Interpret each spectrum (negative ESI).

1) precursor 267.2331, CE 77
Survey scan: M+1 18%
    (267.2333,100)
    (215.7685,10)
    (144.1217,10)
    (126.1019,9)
Composition C17H31O2-; not identified further. Retention 5.7 min.

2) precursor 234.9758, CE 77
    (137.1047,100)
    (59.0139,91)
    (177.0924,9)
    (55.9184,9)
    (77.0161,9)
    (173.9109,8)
Likely inorganic or metal-containing ion. A better scan would help confirm this. The spectrum may be mixed. Retention 5.7 min.

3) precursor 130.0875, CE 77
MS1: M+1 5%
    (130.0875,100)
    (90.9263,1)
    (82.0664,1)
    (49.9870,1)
Composition C6H12NO2-; not identified further. Retention 5.7 min.

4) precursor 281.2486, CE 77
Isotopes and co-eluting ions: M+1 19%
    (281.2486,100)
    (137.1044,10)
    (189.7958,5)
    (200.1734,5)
Composition C18H33O2-; not identified further. Retention 5.7 min.

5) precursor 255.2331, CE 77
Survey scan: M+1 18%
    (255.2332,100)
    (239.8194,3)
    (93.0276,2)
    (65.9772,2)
Composition C16H31O2-; not identified further. Retention 5.8 min.

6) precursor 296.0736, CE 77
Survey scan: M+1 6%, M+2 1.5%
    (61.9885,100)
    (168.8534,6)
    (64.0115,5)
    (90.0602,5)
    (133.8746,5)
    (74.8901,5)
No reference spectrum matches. Tentative formulas, best first: C8H14N3O9- (score 0.27, explains 47%). Retention 5.8 min.

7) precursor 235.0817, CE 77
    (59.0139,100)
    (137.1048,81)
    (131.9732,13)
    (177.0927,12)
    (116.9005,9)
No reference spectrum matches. No confident formula. Losses from the precursor: H3PO4 to 137.1048. The spectrum may be mixed. Retention 5.8 min.

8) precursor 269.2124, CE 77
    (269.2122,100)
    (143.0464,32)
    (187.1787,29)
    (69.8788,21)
Composition C16H29O3-; not identified further. A better scan would help confirm this. The spectrum may be mixed. Retention 5.8 min.

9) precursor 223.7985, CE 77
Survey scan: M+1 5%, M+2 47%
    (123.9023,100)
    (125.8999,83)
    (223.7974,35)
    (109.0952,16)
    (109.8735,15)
Likely inorganic or metal-containing ion. Retention 5.8 min.

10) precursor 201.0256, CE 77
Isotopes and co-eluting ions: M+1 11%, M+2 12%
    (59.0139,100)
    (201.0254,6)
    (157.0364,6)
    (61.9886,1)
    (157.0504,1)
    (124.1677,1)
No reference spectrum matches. Tentative formulas, best first: C5H13O4S2- (score 0.20, explains 64%). Retention 5.8 min.

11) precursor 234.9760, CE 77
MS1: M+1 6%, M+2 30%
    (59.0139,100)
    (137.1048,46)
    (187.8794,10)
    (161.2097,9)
Likely inorganic or metal-containing ion. A better scan would help confirm this. Retention 5.8 min.

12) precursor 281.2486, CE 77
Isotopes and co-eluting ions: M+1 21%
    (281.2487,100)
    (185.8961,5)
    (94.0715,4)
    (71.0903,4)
Composition C18H33O2-; not identified further. Retention 5.8 min.

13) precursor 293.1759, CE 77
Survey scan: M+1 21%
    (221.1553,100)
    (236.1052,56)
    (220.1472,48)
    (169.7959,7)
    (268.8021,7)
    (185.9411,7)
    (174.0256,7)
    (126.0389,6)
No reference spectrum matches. Tentative formulas, best first: C17H25O4- (score 0.88, explains 65%). If right, neutral C15H22O2, [M+CH3COO]-. Retention 5.8 min.

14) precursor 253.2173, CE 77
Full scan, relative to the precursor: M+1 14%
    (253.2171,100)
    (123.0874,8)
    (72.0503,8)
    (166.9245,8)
Composition C16H29O2-; not identified further. Retention 5.8 min.

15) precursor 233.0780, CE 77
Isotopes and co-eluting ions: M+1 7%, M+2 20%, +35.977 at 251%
    (143.0464,100) = C5H7N2O3- (loss of C3H6O3)
    (115.0515,61) = C4H7N2O2- (loss of C4H6O4)
    (87.0566,40) = C3H7N2O- (loss of C5H6O5)
    (125.0358,27) = C5H5N2O2- (loss of C3H8O4)
    (59.0139,17) = C2H3O2- (loss of C6H10N2O4)
    (84.0096,16) = C3H2NO2- (loss of C5H11NO4)
    (109.8556,12)
    (114.0344,11)
    (193.9252,11)
    (110.9095,11)
[M-H]- of C8H14N2O6; best candidate, uncertain: O=CNCC(=O)NC1OC(CO)C(O)C1O. Likely class: Carboxylic acids and derivatives. Retention 5.8 min.
Possible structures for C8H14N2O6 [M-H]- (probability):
- O=CNCC(=O)NC1OC(CO)C(O)C1O, p=51%
- NC(=O)CN(C=O)C1OC(CO)C(O)C1O, p=3%
- O=CNCC(=O)NC1OCC(O)C(O)C1O (in silico), p=3%
- not listed, p=43%

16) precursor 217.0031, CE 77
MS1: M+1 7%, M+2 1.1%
    (59.0139,100) = C2H3O2- (loss of C2H6O6S)
    (174.9929,34)
    (217.0029,7) = C4H9O8S- precursor
    (95.9216,4)
    (106.0388,4)
    (85.9638,4)
    (198.0089,4)
    (86.0662,4)
Best ion formula, uncertain: C4H9O8S-. Another ion of the same compound would help confirm this. Retention 5.8 min.

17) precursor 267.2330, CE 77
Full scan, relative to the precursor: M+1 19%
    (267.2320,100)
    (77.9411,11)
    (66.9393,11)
Composition C17H31O2-; not identified further. A better scan would help confirm this. Retention 5.9 min.

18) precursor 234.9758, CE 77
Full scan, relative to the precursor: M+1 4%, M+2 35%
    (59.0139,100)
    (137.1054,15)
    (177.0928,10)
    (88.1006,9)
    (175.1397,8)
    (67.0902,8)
Likely inorganic or metal-containing ion. A better scan would help confirm this. Retention 5.9 min.

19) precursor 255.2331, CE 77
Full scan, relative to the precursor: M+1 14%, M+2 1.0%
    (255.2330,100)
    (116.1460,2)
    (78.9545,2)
Composition C16H31O2-; not identified further. A better scan would help confirm this. Retention 5.9 min.

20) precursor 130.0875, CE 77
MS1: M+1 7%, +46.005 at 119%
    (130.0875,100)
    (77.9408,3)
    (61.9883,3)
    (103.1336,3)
Composition C6H12NO2-; not identified further. Retention 5.9 min.

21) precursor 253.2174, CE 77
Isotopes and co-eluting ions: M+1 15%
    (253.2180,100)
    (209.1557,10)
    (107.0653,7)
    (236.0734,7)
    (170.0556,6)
Likely formula C16H30O2 ([M-H]-, ion C16H29O2-). Retention 5.9 min.

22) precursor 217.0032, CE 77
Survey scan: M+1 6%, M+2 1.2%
    (59.0139,100) = C2H3O2- (loss of C2H6O6S)
    (174.9929,30)
    (217.0043,6) = C4H9O8S- precursor
    (173.0919,4)
    (61.0627,3)
    (167.9326,3)
Best ion formula, uncertain: C4H9O8S-. Another ion of the same compound would help confirm this. Retention 5.9 min.

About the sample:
Species: Escherichia coli
Mass spectrometer: Thermo Orbitrap Exploris 240
Sample: dose: 4x MIC; material: bacterial cell pellet; time: 2 h; strain: clinical isolate
Dataset: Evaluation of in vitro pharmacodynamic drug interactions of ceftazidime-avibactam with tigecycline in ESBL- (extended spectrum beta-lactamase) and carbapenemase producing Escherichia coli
